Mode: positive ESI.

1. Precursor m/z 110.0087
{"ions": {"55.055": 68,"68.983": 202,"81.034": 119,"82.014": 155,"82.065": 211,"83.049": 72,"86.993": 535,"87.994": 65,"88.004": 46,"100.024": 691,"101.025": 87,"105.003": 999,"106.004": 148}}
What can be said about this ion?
Likely magnesium adduct ion: MgC3H4NO2+. (p = 0.96). Observed at 0.2 min.

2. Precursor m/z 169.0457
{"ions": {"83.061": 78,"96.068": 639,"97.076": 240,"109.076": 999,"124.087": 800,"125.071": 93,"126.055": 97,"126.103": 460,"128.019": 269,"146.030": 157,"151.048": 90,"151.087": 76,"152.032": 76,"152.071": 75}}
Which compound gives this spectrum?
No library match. No formula scored well. Observed at 0.2 min.

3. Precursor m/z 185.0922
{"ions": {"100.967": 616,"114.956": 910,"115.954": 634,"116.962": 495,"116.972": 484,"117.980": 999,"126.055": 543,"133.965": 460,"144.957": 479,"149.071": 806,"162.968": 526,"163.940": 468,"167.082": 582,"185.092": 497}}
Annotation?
Ion formula C8H13N2O3+; adduct and structure open. A better scan would help confirm this. Much of the strong signal is not assigned to this ion. Observed at 0.2 min.

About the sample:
Species: Homo sapiens
MS platform: Q Exactive
Material: human milk
MassIVE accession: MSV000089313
